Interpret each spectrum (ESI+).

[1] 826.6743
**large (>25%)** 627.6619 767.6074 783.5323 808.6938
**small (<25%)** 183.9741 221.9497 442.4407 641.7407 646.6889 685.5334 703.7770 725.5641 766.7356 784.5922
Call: Tentative composition C48H92NO9+. This scan alone may not settle the call. RT 3629 s.

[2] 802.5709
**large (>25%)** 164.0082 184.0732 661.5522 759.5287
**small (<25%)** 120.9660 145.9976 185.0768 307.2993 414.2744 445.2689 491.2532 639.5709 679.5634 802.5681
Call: Tentative composition C45H82NNaO7P+. Likely class: Glycerophospholipids. This scan alone may not settle the call. (p = 0.83). RT 3630 s.
Peaks:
- 145.9976 C2H6NNaO3P+
- 164.0082 C2H8NNaO4P+
- 307.2993 C21H39O+
- 445.2689 C21H43NaO6P+
- 491.2532 C25H41NaO6P+
- 639.5709 C43H75O3+
- 759.5287 C43H77NaO7P+ (C2H5N lost)
- 802.5681 C45H82NNaO7P+ precursor

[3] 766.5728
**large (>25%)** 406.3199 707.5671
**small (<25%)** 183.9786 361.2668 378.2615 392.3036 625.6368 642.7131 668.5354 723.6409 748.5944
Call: Tentative composition C44H81NO7P+. Likely class: Glycerophospholipids. (p = 0.79). RT 3611 s.
Peaks:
- 668.5354 C39H75NO5P+ (C5H6O2 lost)

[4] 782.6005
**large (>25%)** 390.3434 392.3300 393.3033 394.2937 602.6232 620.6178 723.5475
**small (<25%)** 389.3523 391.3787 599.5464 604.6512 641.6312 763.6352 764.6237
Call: A weak lead: PE 40:2, C45H86NO8P, [M+H-H2O]+. This scan alone may not settle the call. (p = 0.66). RT 3624 s.
Peaks:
- 392.3300 C28H42N+
- 393.3033 C27H39NO+•
- 394.2937 C23H40NO4+
- 602.6232 C41H80NO+

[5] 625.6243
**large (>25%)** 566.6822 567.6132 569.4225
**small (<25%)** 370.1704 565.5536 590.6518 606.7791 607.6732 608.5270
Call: Likely inorganic or metal-containing ion. This scan alone may not settle the call. (p = 0.78). RT 3626 s.

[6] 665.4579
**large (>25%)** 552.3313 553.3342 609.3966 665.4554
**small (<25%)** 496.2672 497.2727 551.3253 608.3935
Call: Neutral losses: C4H8 to 609.3966. Candidate ion formulas, none certain: C36H66NaO9+ (score 0.20, explains 58%). RT 3616 s.

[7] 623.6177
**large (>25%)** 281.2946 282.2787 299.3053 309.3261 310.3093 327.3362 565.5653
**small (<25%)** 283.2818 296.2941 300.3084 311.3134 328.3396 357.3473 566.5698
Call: Tentative composition C38H79N4O2+. This scan alone may not settle the call. (p = 0.70). RT 3617 s.
Structure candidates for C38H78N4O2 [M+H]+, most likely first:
- CCCCCCCCCCCCCCCC(=O)NCCNCCNCCNC(=O)CCCCCCCCCCCCCCC: 0.27
- other: 0.73
Peaks:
- 281.2946 C18H37N2+
- 282.2787 C18H36NO+
- 296.2941 C19H38NO+
- 299.3053 C18H39N2O+
- 309.3261 C20H41N2+
- 310.3093 C20H40NO+
- 327.3362 C20H43N2O+
- 357.3473 C21H45N2O2+
- 565.5653 C36H73N2O2+ (C2H6N2 lost)

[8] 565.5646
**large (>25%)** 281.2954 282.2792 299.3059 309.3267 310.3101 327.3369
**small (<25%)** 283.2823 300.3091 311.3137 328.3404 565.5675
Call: [M+H]+ of C36H72N2O2; probably N-[2-(hexadecanoylamino)ethyl]octadecanamide, CCCCCCCCCCCCCCCCCC(=O)NCCNC(=O)CCCCCCCCCCCCCCC or a near isomer. Likely class: Fatty Acyls. (p = 0.73). RT 3615 s.
Structure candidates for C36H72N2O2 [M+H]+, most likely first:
- N-[2-(hexadecanoylamino)ethyl]octadecanamide, CCCCCCCCCCCCCCCCCC(=O)NCCNC(=O)CCCCCCCCCCCCCCC: 0.73
- other: 0.27
Peaks:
- 281.2954 C18H37N2+
- 282.2792 C18H36NO+
- 299.3059 C18H39N2O+
- 309.3267 C20H41N2+
- 310.3101 C20H40NO+
- 327.3369 C20H43N2O+
- 565.5675 C36H73N2O2+ precursor

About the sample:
Organism: Homo sapiens
Instrument: LTQ Orbitrap Velos
Preparation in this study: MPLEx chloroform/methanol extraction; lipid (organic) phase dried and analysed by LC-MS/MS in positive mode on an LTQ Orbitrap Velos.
Sample metadata: method: lipidomics, positive mode; material: Calu-3 2B4 cells; treatment: MERS-CoV delta16 mutant infection; time: 7 hours
Dataset: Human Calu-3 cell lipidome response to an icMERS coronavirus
